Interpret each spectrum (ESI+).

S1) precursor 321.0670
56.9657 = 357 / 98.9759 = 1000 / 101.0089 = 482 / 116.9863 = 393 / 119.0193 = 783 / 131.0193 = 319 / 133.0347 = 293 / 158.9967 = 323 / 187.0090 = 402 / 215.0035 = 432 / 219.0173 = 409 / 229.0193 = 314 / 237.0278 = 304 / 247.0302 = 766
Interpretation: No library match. No formula scored well. Energy setting: 27.5.

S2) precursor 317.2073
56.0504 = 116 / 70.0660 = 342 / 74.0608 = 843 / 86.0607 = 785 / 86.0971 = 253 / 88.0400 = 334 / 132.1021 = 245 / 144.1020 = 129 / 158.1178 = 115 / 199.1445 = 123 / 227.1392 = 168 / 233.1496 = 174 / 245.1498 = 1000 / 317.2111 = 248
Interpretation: C15H29N2O5+; most likely C15H28N2O5 as [M+H]+. No structure assigned. (p = 0.74). Energy setting: 27.5.
Peak assignments: 56.0504 C3H6N+; 70.0660 C4H8N+; 74.0608 C3H8NO+; 86.0607 C4H8NO+; 86.0971 C5H12N+; 88.0400 C3H6NO2+; 132.1021 C6H14NO2+; 144.1020 C7H14NO2+; 158.1178 C8H16NO2+; 199.1445 C10H19N2O2+; 227.1392 C11H19N2O3+; 233.1496 C10H21N2O4+; 245.1498 C11H21N2O4+; 317.2111 precursor

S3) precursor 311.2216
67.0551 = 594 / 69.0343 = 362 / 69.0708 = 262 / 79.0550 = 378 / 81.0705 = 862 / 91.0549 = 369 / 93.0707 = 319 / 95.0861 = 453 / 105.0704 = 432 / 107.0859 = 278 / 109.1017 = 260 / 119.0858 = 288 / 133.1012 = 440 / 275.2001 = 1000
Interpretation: The ion is C18H31O4+. Likely class: Fatty Acyls. (p = 1.00). Energy setting: 27.5.
Peak assignments: 67.0551 C5H7+; 69.0343 C4H5O+; 69.0708 C5H9+; 79.0550 C6H7+; 81.0705 C6H9+; 91.0549 C7H7+; 93.0707 C7H9+; 95.0861 C7H11+; 105.0704 C8H9+; 107.0859 C8H11+; 109.1017 C8H13+; 119.0858 C9H11+; 133.1012 C10H13+

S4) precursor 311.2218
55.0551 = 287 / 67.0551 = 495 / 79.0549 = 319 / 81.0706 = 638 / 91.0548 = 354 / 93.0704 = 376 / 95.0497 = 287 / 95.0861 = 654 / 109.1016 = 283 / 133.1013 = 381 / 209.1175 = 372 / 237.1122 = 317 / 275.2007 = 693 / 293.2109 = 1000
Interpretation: The ion is C18H31O4+. (p = 1.00). Energy setting: 27.5.
Peak assignments: 55.0551 C4H7+; 67.0551 C5H7+; 79.0549 C6H7+; 81.0706 C6H9+; 91.0548 C7H7+; 93.0704 C7H9+; 95.0497 C6H7O+; 95.0861 C7H11+; 109.1016 C8H13+; 133.1013 C10H13+; 209.1175 C12H17O3+; 275.2007 C18H27O2+

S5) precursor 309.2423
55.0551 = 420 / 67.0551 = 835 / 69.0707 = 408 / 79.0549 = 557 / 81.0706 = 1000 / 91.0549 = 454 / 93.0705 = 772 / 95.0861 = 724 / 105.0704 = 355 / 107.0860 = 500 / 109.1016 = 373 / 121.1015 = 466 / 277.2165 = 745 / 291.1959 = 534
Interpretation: Tentatively the lipid FA 18:3;O methyl ester (C19H32O3, [M+H]+). (p = 0.62). Energy setting: 27.5.
Peak assignments: 55.0551 C4H7+; 67.0551 C5H7+; 69.0707 C5H9+; 79.0549 C6H7+; 81.0706 C6H9+; 91.0549 C7H7+; 93.0705 C7H9+; 95.0861 C7H11+; 105.0704 C8H9+; 107.0860 C8H11+; 109.1016 C8H13+; 121.1015 C9H13+; 277.2165 C18H29O2+

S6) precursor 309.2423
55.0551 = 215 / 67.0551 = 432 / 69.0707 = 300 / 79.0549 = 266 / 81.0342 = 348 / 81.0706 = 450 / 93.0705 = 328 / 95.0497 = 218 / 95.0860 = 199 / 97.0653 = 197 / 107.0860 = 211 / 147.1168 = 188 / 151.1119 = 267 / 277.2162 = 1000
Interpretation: Tentatively the lipid FA 18:3;O methyl ester (C19H32O3, [M+H]+). (p = 0.63). Energy setting: 27.5.
Peak assignments: 55.0551 C4H7+; 67.0551 C5H7+; 69.0707 C5H9+; 79.0549 C6H7+; 81.0342 C5H5O+; 81.0706 C6H9+; 93.0705 C7H9+; 95.0497 C6H7O+; 95.0860 C7H11+; 97.0653 C6H9O+; 107.0860 C8H11+; 147.1168 C11H15+; 151.1119 C10H15O+; 277.2162 C18H29O2+

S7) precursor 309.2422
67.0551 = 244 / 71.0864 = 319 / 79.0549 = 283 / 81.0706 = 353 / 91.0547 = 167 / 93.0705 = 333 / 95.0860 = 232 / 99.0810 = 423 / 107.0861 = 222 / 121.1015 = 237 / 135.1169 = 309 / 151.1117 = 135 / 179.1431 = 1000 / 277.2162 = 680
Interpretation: Tentatively the lipid FA 18:3;O methyl ester (C19H32O3, [M+H]+). (p = 0.65). Energy setting: 27.5.
Peak assignments: 67.0551 C5H7+; 71.0864 C5H11+; 79.0549 C6H7+; 81.0706 C6H9+; 91.0547 C7H7+; 93.0705 C7H9+; 95.0860 C7H11+; 99.0810 C6H11O+; 107.0861 C8H11+; 121.1015 C9H13+; 135.1169 C10H15+; 151.1117 C10H15O+; 179.1431 C12H19O+; 277.2162 C18H29O2+

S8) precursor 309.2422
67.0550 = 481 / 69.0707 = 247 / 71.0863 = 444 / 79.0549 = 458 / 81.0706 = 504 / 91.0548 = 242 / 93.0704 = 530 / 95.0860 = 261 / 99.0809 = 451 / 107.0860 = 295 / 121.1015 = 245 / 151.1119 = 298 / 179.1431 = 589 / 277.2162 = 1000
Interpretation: Probably FA 18:3;O methyl ester, C19H32O3, as [M+H]+. (p = 0.74). Energy setting: 27.5.
Peak assignments: 67.0550 C5H7+; 69.0707 C5H9+; 71.0863 C5H11+; 79.0549 C6H7+; 81.0706 C6H9+; 91.0548 C7H7+; 93.0704 C7H9+; 95.0860 C7H11+; 99.0809 C6H11O+; 107.0860 C8H11+; 121.1015 C9H13+; 151.1119 C10H15O+; 179.1431 C12H19O+; 277.2162 C18H29O2+

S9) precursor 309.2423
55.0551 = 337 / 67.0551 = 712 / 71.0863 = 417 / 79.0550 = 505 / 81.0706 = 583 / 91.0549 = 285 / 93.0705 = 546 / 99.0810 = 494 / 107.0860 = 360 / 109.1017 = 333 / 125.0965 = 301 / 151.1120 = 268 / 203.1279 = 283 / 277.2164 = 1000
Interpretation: Tentatively the lipid FA 18:3;O methyl ester (C19H32O3, [M+H]+). (p = 0.63). Energy setting: 27.5.
Peak assignments: 55.0551 C4H7+; 67.0551 C5H7+; 71.0863 C5H11+; 79.0550 C6H7+; 81.0706 C6H9+; 91.0549 C7H7+; 93.0705 C7H9+; 99.0810 C6H11O+; 107.0860 C8H11+; 109.1017 C8H13+; 125.0965 C8H13O+; 151.1120 C10H15O+; 277.2164 C18H29O2+

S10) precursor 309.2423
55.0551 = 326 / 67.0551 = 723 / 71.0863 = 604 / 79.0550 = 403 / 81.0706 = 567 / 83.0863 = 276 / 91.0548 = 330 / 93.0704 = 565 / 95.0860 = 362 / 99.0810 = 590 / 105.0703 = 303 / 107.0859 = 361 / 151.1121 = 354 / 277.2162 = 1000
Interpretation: Tentatively the lipid FA 18:3;O methyl ester (C19H32O3, [M+H]+). (p = 0.63). Energy setting: 27.5.
Peak assignments: 55.0551 C4H7+; 67.0551 C5H7+; 71.0863 C5H11+; 79.0550 C6H7+; 81.0706 C6H9+; 83.0863 C6H11+; 91.0548 C7H7+; 93.0704 C7H9+; 95.0860 C7H11+; 99.0810 C6H11O+; 105.0703 C8H9+; 107.0859 C8H11+; 151.1121 C10H15O+; 277.2162 C18H29O2+

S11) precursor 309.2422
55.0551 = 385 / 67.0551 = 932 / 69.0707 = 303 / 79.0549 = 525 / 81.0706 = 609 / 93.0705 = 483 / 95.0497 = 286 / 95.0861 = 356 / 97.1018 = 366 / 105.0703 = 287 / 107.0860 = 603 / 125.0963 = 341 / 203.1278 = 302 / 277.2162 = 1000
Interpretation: Tentatively the lipid FA 18:3;O methyl ester (C19H32O3, [M+H]+). (p = 0.63). Energy setting: 27.5.
Peak assignments: 55.0551 C4H7+; 67.0551 C5H7+; 69.0707 C5H9+; 79.0549 C6H7+; 81.0706 C6H9+; 93.0705 C7H9+; 95.0497 C6H7O+; 95.0861 C7H11+; 97.1018 C7H13+; 105.0703 C8H9+; 107.0860 C8H11+; 125.0963 C8H13O+; 277.2162 C18H29O2+

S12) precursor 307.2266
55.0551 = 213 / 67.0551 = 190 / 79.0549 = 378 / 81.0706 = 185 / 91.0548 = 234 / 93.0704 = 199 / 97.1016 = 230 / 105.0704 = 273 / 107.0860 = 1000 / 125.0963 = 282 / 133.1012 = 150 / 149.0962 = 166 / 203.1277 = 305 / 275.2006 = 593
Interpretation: Tentatively the lipid FA 18:4;O methyl ester (C19H30O3, [M+H]+). (p = 0.50). Energy setting: 27.5.
Peak assignments: 55.0551 C4H7+; 67.0551 C5H7+; 79.0549 C6H7+; 81.0706 C6H9+; 91.0548 C7H7+; 93.0704 C7H9+; 97.1016 C7H13+; 105.0704 C8H9+; 107.0860 C8H11+; 125.0963 C8H13O+; 133.1012 C10H13+; 149.0962 C10H13O+; 275.2006 C18H27O2+

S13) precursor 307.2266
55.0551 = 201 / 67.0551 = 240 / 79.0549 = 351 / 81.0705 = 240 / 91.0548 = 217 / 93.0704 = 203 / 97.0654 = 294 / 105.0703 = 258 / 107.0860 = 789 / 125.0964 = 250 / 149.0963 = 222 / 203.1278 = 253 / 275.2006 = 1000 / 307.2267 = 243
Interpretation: Tentatively the lipid FA 18:4;O methyl ester (C19H30O3, [M+H]+). (p = 0.50). Energy setting: 27.5.
Peak assignments: 55.0551 C4H7+; 67.0551 C5H7+; 79.0549 C6H7+; 81.0705 C6H9+; 91.0548 C7H7+; 93.0704 C7H9+; 97.0654 C6H9O+; 105.0703 C8H9+; 107.0860 C8H11+; 125.0964 C8H13O+; 149.0963 C10H13O+; 275.2006 C18H27O2+; 307.2267 precursor

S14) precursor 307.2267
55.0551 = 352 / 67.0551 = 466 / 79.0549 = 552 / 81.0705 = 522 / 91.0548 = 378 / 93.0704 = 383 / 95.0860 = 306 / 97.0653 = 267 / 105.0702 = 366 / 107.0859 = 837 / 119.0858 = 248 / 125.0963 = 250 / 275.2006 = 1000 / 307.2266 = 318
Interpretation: Tentatively the lipid FA 18:4;O methyl ester (C19H30O3, [M+H]+). (p = 0.50). Energy setting: 27.5.
Peak assignments: 55.0551 C4H7+; 67.0551 C5H7+; 79.0549 C6H7+; 81.0705 C6H9+; 91.0548 C7H7+; 93.0704 C7H9+; 95.0860 C7H11+; 97.0653 C6H9O+; 105.0702 C8H9+; 107.0859 C8H11+; 119.0858 C9H11+; 125.0963 C8H13O+; 275.2006 C18H27O2+; 307.2266 precursor

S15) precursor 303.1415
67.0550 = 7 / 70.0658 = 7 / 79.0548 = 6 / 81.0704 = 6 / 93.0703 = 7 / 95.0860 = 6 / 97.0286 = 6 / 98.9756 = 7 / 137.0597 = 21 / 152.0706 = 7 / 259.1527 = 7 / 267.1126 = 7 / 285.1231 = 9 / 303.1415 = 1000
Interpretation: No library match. No formula scored well. Mass differences fit CO2 to 259.1527. By mass alone: 152.0706 C8H10NO2+, 97.0286 C5H5O2+, 95.0860 C7H11+, 93.0703 C7H9+, 81.0704 C6H9+, 79.0548 C6H7+, 70.0658 C4H8N+. Possible markers: 70.0658 (proline immonium). Energy setting: 27.5.

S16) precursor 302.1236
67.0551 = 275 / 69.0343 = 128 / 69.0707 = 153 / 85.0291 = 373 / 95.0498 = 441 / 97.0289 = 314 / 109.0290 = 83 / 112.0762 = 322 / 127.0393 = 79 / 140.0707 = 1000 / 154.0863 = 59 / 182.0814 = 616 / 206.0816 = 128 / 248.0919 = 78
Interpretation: C13H20NO7+; most likely C13H19NO7 as [M+H]+. No structure assigned. (p = 0.86). Energy setting: 27.5.
Possible structures for C13H19NO7 [M+H]+ (probability): CCC1=C(C)C(=O)N(C2OC(CO)C(O)C(O)C2O)C1=O 0.39; something else 0.61
Peak assignments: 67.0551 C5H7+; 69.0343 C4H5O+; 69.0707 C5H9+; 85.0291 C4H5O2+; 95.0498 C6H7O+; 97.0289 C5H5O2+; 109.0290 C6H5O2+; 112.0762 C6H10NO+; 127.0393 C6H7O3+; 140.0707 C7H10NO2+; 154.0863 C8H12NO2+; 182.0814 C9H12NO3+; 206.0816 C11H12NO3+; 248.0919 C13H14NO4+

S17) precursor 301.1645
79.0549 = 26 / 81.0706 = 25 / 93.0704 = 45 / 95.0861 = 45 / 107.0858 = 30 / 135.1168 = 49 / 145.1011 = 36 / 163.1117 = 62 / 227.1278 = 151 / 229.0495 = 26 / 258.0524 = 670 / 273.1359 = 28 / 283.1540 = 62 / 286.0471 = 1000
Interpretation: Ion formula probably C15H25O6+. This spectrum alone may not be enough to confirm it. Energy setting: 27.5.

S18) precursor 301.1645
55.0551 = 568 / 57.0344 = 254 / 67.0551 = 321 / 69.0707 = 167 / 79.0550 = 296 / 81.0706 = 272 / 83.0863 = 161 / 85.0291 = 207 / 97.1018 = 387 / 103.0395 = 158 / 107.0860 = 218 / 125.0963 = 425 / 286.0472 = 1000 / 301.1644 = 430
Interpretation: The ion is C15H25O6+. (p = 0.98). Energy setting: 27.5.
Peak assignments: 55.0551 C4H7+; 57.0344 C3H5O+; 67.0551 C5H7+; 69.0707 C5H9+; 79.0550 C6H7+; 81.0706 C6H9+; 83.0863 C6H11+; 85.0291 C4H5O2+; 97.1018 C7H13+; 103.0395 C4H7O3+; 107.0860 C8H11+; 125.0963 C8H13O+; 301.1644 precursor

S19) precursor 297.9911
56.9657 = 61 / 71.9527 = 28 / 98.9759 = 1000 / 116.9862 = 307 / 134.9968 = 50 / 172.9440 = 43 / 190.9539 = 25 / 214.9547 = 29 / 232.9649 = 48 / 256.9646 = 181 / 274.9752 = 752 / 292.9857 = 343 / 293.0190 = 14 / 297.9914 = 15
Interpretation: Likely inorganic or metal-containing ion. (p = 0.80). Energy setting: 27.5.

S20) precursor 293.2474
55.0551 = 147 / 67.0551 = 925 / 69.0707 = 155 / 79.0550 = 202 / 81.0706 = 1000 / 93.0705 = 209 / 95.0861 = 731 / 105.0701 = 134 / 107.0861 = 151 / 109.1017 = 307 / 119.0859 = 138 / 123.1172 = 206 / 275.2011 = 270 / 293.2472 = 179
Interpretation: Tentatively the lipid FA 18:3 methyl ester (C19H32O2, [M+H]+). (p = 0.59). Energy setting: 27.5.
Peak assignments: 55.0551 C4H7+; 67.0551 C5H7+; 69.0707 C5H9+; 79.0550 C6H7+; 81.0706 C6H9+; 93.0705 C7H9+; 95.0861 C7H11+; 105.0701 C8H9+; 107.0861 C8H11+; 109.1017 C8H13+; 119.0859 C9H11+; 123.1172 C9H15+; 293.2472 precursor

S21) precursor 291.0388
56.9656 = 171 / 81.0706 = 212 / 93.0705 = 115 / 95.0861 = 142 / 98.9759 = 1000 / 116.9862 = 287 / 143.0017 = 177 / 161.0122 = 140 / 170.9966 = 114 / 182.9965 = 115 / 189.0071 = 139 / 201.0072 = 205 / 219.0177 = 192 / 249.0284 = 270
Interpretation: Reads as calcium adduct ion (CaC9H15O8+). (p = 0.57). Energy setting: 27.5.

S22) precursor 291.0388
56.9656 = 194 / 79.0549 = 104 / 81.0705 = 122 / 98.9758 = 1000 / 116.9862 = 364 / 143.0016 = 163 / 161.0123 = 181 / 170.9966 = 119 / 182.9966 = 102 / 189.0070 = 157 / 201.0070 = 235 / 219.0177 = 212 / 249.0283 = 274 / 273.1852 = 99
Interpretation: Reads as calcium adduct ion (CaC9H15O8+). (p = 0.57). Energy setting: 27.5.

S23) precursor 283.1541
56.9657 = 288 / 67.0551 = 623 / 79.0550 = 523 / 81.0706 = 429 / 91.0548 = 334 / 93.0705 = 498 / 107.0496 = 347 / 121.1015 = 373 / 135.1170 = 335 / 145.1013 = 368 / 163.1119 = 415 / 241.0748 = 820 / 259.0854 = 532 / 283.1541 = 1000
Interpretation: The ion is C15H23O5+. (p = 1.00). Energy setting: 27.5.
Peak assignments: 67.0551 C5H7+; 79.0550 C6H7+; 81.0706 C6H9+; 91.0548 C7H7+; 93.0705 C7H9+; 107.0496 C7H7O+; 121.1015 C9H13+; 135.1170 C10H15+; 145.1013 C11H13+; 163.1119 C11H15O+; 283.1541 precursor

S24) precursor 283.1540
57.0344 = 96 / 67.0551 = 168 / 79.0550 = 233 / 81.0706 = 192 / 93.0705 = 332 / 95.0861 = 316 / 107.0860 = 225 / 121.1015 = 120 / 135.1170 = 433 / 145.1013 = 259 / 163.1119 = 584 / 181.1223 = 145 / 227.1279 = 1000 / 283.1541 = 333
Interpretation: C15H23O5+; most likely C15H22O5 as [M+H]+. No structure assigned. (p = 0.81). Energy setting: 27.5.
Peak assignments: 57.0344 C3H5O+; 67.0551 C5H7+; 79.0550 C6H7+; 81.0706 C6H9+; 93.0705 C7H9+; 95.0861 C7H11+; 107.0860 C8H11+; 121.1015 C9H13+; 135.1170 C10H15+; 145.1013 C11H13+; 163.1119 C11H15O+; 181.1223 C11H17O2+; 227.1279 C12H19O4+; 283.1541 precursor

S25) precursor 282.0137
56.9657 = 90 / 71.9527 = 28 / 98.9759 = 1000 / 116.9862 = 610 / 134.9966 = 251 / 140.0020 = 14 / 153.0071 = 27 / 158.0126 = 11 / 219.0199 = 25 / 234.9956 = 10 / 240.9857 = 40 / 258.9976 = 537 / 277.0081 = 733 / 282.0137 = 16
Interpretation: Reads as calcium adduct ion (CaC6H12NO9+). (p = 0.74). Energy setting: 27.5.

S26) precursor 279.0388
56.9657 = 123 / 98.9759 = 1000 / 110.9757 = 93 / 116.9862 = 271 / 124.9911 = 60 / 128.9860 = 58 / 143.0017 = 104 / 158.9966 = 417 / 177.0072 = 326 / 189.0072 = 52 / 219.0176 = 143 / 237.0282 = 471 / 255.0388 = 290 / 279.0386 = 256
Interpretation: Reads as calcium adduct ion (CaC8H15O8+). (p = 0.93). Energy setting: 27.5.

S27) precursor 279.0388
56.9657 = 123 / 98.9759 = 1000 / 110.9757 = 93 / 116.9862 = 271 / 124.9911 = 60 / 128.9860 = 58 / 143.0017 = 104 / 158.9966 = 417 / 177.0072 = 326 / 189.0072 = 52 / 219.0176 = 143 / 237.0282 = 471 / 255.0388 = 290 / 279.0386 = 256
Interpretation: Reads as calcium adduct ion (CaC8H15O8+). (p = 0.93). Energy setting: 27.5.

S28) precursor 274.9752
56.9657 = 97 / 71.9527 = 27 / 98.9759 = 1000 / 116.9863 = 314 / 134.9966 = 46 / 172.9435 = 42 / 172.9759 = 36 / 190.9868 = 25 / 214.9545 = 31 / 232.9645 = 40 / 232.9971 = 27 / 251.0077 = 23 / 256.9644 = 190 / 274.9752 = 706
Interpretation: Likely inorganic or metal-containing ion. (p = 0.80). Energy setting: 27.5.

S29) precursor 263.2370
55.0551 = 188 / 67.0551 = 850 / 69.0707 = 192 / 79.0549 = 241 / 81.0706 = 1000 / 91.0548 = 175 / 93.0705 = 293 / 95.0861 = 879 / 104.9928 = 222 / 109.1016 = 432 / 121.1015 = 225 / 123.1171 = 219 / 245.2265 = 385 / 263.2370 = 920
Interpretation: The ion is C18H31O+. Likely class: Fatty Acyls. (p = 1.00). Energy setting: 27.5.
Peak assignments: 55.0551 C4H7+; 67.0551 C5H7+; 69.0707 C5H9+; 79.0549 C6H7+; 81.0706 C6H9+; 91.0548 C7H7+; 93.0705 C7H9+; 95.0861 C7H11+; 109.1016 C8H13+; 121.1015 C9H13+; 123.1171 C9H15+; 245.2265 C18H29+; 263.2370 precursor

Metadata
Species named by the depositors: Boehmeria nivea
MS platform: Q Exactive
Project: Reference metabolome of Boehmeria nivea, several tissues, redundant spectra removed
